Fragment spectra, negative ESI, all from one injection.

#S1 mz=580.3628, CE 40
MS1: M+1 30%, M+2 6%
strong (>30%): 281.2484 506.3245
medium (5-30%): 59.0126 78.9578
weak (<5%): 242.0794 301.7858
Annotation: Tentatively the lipid LPC 18:1 (C26H52NO7P, [M+CH3COO]-). (p = 0.57). RT 1.7 min.
Peaks: 281.2484 = C18H33O2- | 506.3245 = C25H49NO7P-

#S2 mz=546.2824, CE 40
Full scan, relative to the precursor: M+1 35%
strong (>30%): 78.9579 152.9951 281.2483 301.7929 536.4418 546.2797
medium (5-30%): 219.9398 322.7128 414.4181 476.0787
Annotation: Best ion formula, uncertain: C24H46NNaO9P-. This ion alone may not settle the call. RT 1.7 min.

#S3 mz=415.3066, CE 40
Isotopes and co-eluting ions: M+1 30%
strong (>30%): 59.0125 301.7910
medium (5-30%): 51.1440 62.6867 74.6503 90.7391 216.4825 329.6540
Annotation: Best ion formula, uncertain: C23H43O6-. This scan alone may not settle the call. Some main peaks are unassigned, so the spectrum may be mixed. RT 1.7 min.

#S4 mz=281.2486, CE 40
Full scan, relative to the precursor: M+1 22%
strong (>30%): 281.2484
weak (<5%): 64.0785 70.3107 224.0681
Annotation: Best ion formula, uncertain: C18H33O2-. This scan alone may not settle the call. RT 1.7 min.

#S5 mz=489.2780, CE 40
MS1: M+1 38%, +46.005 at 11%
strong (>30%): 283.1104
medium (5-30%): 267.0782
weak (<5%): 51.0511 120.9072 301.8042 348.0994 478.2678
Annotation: Likely formula C28H43O5P ([M-H]-, ion C28H42O5P-). This scan alone may not settle the call. (p = 0.72). RT 1.7 min.
Peaks: 267.0782 = C13H16O4P- | 283.1104 = C14H20O4P-

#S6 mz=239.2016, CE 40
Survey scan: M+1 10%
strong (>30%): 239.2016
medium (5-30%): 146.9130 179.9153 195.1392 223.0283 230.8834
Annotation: Best ion formula, uncertain: C15H27O2-. This scan alone may not settle the call. RT 1.7 min.

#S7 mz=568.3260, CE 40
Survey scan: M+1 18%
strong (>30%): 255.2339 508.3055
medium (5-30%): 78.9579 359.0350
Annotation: Ion formula C26H51NO10P-; adduct and structure open. RT 1.7 min.

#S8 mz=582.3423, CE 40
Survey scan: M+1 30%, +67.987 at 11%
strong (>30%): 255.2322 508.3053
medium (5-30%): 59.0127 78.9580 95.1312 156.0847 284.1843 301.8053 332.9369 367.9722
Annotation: Likely the lipid PC 18:0 (C26H52NO8P, [M+HCOO]-). (p = 0.80). RT 1.7 min.
Peaks: 78.9580 = O3P- | 255.2322 = C16H31O2- | 508.3053 = C24H47NO8P-

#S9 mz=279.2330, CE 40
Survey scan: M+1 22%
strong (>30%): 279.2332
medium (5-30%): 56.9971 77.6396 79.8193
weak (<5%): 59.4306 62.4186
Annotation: Best ion formula, uncertain: C18H31O2-. This scan alone may not settle the call. RT 1.7 min.

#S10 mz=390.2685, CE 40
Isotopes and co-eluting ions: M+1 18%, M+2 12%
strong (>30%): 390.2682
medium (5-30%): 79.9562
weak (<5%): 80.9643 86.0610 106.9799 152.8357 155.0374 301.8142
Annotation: Ion formula C20H40NO4S-; adduct and structure open. This scan alone may not settle the call. RT 1.7 min.

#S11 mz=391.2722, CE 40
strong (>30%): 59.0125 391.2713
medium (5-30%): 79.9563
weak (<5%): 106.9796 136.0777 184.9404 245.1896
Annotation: Ion formula C20H40NO4S-; adduct and structure open. What was isolated is the M+1 isotope of that ion. The spectrum may be mixed. RT 1.8 min.

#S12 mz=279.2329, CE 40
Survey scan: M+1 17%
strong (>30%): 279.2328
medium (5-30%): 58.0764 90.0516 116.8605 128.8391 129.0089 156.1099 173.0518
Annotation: Best ion formula, uncertain: C18H31O2-. This scan alone may not settle the call. RT 1.8 min.

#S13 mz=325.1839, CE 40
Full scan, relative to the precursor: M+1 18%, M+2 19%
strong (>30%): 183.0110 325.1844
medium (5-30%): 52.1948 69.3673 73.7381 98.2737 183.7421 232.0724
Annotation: Likely formula C18H30O3S ([M-H]-, ion C18H29O3S-). This scan alone may not settle the call. (p = 0.76). RT 1.8 min.
Structure candidates for C18H30O3S [M-H]-, most likely first: Dodecylbenzenesulfonic acid, CCCCCCCCCCCCc1ccc(S(=O)(=O)O)cc1 (0.21) | 4-dodecan-3-ylbenzenesulfonic acid, CCCCCCCCCC(CC)c1ccc(S(=O)(=O)O)cc1 (0.09) | 2-dodecylbenzenesulfonic acid, CCCCCCCCCCCCc1ccccc1S(=O)(=O)O (0.08) | something else (0.62)
Peaks: 183.0110 = C8H7O3S- | 325.1844 = C18H29O3S- (precursor)

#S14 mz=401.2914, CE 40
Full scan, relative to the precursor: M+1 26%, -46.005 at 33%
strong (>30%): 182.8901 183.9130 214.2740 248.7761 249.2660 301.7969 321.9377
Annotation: Best ion formula, uncertain: C22H41O6-. This ion alone may not settle the call. Some main peaks are unassigned, so the spectrum may be mixed. RT 1.8 min.

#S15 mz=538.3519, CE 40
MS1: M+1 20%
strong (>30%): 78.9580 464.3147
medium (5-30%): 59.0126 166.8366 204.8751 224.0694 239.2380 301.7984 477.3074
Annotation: Tentatively the lipid LPC O-16:1 (C24H50NO6P, [M+CH3COO]-). (p = 0.57). RT 1.8 min.
Peaks: 224.0694 = C7H15NO5P- | 239.2380 = C16H31O- | 464.3147 = C23H47NO6P-

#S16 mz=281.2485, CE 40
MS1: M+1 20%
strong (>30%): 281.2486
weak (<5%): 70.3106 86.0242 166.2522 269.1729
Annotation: Best ion formula, uncertain: C18H33O2-. This scan alone may not settle the call. RT 1.8 min.

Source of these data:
Source: Homo sapiens
Acquired on: Thermo Q Exactive HF hybrid Orbitrap
Preparation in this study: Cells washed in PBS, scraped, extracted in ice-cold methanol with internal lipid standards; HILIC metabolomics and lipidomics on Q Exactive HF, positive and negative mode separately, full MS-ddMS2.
Run details: strain: A549; time: 4 days; treatment: mock infection (DMEM only); material: A549 cells
Dataset: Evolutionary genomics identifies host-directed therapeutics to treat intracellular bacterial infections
